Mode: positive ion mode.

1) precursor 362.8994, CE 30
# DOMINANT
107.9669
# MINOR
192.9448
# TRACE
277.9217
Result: Probably not a sample metabolite as such: salt cluster ion, N4O12Na5+. (p = 0.97). Retention time: 15.4 min.

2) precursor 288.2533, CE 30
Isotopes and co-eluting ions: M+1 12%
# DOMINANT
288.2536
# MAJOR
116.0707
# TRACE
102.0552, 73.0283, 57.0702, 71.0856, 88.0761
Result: [M+H]+ of C16H33NO3; probably 2-(dodecylamino)-3-hydroxybutanoic acid, CCCCCCCCCCCCNC(C(=O)O)C(C)O or a near isomer. (p = 0.78). Retention time: 15.4 min.
Ranked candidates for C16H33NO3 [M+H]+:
  2-(dodecylamino)-3-hydroxybutanoic acid, CCCCCCCCCCCCNC(C(=O)O)C(C)O, p=0.34
  3-[2-hydroxydodecyl(methyl)amino]propanoic acid, CCCCCCCCCCC(O)CN(C)CCC(=O)O, p=0.06
  none of these, p=0.60
Peak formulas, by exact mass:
  288.2536: C16H34NO3+ precursor
  116.0707: C5H10NO2+
  102.0552: C4H8NO2+
  88.0761: C4H10NO+
  73.0283: C3H5O2+
  71.0856: C5H11+
  57.0702: C4H9+

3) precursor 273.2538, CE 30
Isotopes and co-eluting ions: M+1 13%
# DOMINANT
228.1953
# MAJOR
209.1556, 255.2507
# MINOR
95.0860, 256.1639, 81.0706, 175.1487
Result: Best ion formula, uncertain: C15H33N2O2+. This scan alone may not settle the call. (p = 0.70). Retention time: 15.4 min.
Peak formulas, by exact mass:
  228.1953: C13H26NO2+ loss of C2H7N
  95.0860: C7H11+
  81.0706: C6H9+

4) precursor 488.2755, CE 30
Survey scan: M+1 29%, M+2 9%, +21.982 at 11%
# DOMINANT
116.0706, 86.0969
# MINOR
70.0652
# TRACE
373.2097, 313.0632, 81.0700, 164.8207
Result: Likely formula C26H37N3O6 ([M+H]+, ion C26H38N3O6+). Class: Carboxylic acids and derivatives. (p = 0.81). Retention time: 15.3 min.
Ranked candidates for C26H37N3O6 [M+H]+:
  CCC(C)C(NC(=O)C(=O)Cc1ccccc1)C(=O)NC(C(=O)N1CCCC1C(=O)O)C(C)CC (in silico), p=0.09
  CCC(C)C(NC(=O)C(CC(C)C)NC(=O)C(=O)Cc1ccccc1)C(=O)N1CCCC1C(=O)O (in silico), p=0.03
  none of these, p=0.88
Peak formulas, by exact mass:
  116.0706: C5H10NO2+
  86.0969: C5H12N+
  70.0652: C4H8N+

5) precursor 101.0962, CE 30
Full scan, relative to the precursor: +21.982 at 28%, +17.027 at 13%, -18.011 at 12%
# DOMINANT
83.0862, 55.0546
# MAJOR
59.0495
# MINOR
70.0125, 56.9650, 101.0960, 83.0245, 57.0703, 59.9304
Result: Likely formula C6H12O ([M+H]+, ion C6H13O+). (p = 0.90). Retention time: 15.3 min.
Ranked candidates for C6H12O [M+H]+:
  Methyl isobutyl ketone, CC(=O)CC(C)C, p=0.34
  3-Hexen-1-ol, CCC=CCCO, p=0.03
  Ethyl isopropyl ketone, CCC(=O)C(C)C, p=0.03
  none of these, p=0.60
Peak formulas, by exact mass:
  101.0960: C6H13O+ precursor
  83.0862: C6H11+ loss of H2O
  59.0495: C3H7O+ loss of C3H6
  57.0703: C4H9+ loss of C2H4O
  55.0546: C4H7+ loss of C2H6O

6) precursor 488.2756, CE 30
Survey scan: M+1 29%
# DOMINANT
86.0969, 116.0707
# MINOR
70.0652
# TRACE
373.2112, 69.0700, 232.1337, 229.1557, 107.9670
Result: Likely formula C26H37N3O6 ([M+H]+, ion C26H38N3O6+). (p = 0.81). Retention time: 15.4 min.
Ranked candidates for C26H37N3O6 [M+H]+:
  CCC(C)C(NC(=O)C(=O)Cc1ccccc1)C(=O)NC(C(=O)N1CCCC1C(=O)O)C(C)CC (in silico), p=0.09
  CCC(C)C(NC(=O)C(CC(C)C)NC(=O)C(=O)Cc1ccccc1)C(=O)N1CCCC1C(=O)O (in silico), p=0.03
  none of these, p=0.88
Peak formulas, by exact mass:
  116.0707: C5H10NO2+
  86.0969: C5H12N+
  70.0652: C4H8N+

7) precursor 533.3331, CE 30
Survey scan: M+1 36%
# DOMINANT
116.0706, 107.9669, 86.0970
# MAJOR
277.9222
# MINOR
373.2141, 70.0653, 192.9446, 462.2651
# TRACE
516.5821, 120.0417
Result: Fragments with one fitting formula: 116.0706 C5H10NO2+, 86.0970 C5H12N+, 70.0653 C4H8N+. Often a marker: 86.0970 (leucine or isoleucine immonium), 70.0653 (proline immonium); isomers are possible. Retention time: 15.3 min.

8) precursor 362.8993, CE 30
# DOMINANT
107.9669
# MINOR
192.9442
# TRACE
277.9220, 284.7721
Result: Probably not a sample metabolite as such: salt cluster ion, N4O12Na5+. (p = 0.97) The spectrum may be mixed. Retention time: 15.2 min.

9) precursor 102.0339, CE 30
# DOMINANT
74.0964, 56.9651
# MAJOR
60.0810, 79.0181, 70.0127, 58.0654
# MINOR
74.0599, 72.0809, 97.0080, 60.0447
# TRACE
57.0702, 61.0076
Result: Not annotated. The spectrum may be mixed. Retention time: 15.3 min.

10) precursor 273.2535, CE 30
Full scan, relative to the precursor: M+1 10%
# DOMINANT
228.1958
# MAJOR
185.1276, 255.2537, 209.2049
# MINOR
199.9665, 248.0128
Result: Best ion formula, uncertain: C15H33N2O2+. This scan alone may not settle the call. Some main peaks are unassigned, so the spectrum may be mixed. Retention time: 15.3 min.

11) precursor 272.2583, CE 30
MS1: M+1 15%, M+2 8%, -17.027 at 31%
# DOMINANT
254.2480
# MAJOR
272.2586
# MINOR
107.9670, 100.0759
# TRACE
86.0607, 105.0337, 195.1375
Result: Likely formula C16H33NO2 ([M+H]+, ion C16H34NO2+). (p = 0.79). Retention time: 15.3 min.
Ranked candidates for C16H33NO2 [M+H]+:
  CCCCCCCCCCCCN1CCOC(O)C1 (in silico), p=0.11
  none of these, p=0.89
Peak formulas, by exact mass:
  272.2586: C16H34NO2+ precursor
  254.2480: C16H32NO+ loss of H2O
  100.0759: C5H10NO+
  86.0607: C4H8NO+

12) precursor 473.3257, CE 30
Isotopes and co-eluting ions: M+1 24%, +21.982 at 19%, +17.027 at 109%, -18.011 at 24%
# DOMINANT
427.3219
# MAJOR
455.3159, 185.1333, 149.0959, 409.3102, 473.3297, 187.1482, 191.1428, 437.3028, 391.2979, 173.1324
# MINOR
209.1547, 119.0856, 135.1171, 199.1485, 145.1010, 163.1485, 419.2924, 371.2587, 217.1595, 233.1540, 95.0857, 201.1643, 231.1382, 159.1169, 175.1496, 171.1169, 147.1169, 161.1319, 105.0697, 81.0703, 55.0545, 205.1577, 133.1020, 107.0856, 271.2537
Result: Likely formula C29H44O5 ([M+H]+, ion C29H45O5+). (p = 0.89). Retention time: 15.3 min.
Peak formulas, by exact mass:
  473.3297: C29H45O5+ precursor
  455.3159: C29H43O4+ loss of H2O
  427.3219: C28H43O3+ loss of CH2O2
  409.3102: C28H41O2+ loss of CH2O2 + H2O
  371.2587: C24H35O3+
  233.1540: C15H21O2+
  231.1382: C15H19O2+
  217.1595: C15H21O+
  209.1547: C13H21O2+
  201.1643: C15H21+
  199.1485: C15H19+
  191.1428: C13H19O+
  187.1482: C14H19+
  185.1333: C14H17+
  173.1324: C13H17+
  171.1169: C13H15+
  163.1485: C12H19+
  161.1319: C12H17+
  159.1169: C12H15+
  149.0959: C10H13O+
  147.1169: C11H15+
  145.1010: C11H13+
  135.1171: C10H15+
  133.1020: C10H13+
  119.0856: C9H11+
  107.0856: C8H11+
  105.0697: C8H9+
  95.0857: C7H11+
  81.0703: C6H9+
  55.0545: C4H7+

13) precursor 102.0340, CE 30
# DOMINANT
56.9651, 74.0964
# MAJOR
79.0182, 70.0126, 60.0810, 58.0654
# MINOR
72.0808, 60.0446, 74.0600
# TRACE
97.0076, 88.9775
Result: Unknown. The spectrum may be mixed. Retention time: 15.3 min.

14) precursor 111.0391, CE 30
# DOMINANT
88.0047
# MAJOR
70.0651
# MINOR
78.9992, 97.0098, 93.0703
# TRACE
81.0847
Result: No annotation. The spectrum may be mixed. Retention time: 15.2 min.

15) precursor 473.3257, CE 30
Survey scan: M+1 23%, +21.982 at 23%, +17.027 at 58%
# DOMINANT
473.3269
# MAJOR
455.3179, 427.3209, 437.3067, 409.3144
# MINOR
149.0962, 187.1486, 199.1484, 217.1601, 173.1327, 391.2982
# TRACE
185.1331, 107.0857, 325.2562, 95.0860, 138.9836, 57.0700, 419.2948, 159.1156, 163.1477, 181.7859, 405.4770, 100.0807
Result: Likely formula C29H44O5 ([M+H]+, ion C29H45O5+). (p = 0.93). Retention time: 15.3 min.
Peak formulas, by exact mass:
  473.3269: C29H45O5+ precursor
  437.3067: C29H41O3+ loss of 2 H2O
  427.3209: C28H43O3+ loss of CH2O2
  419.2948: C29H39O2+ loss of 3 H2O
  199.1484: C15H19+
  187.1486: C14H19+
  185.1331: C14H17+
  173.1327: C13H17+
  163.1477: C12H19+
  149.0962: C10H13O+
  107.0857: C8H11+
  95.0860: C7H11+
  57.0700: C4H9+

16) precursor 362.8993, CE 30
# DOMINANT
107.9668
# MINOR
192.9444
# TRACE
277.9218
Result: Probably not a sample metabolite as such: salt cluster ion, N4O12Na5+. (p = 0.97). Retention time: 15.3 min.

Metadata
Instrument: Thermo Q Exactive Orbitrap
Preparation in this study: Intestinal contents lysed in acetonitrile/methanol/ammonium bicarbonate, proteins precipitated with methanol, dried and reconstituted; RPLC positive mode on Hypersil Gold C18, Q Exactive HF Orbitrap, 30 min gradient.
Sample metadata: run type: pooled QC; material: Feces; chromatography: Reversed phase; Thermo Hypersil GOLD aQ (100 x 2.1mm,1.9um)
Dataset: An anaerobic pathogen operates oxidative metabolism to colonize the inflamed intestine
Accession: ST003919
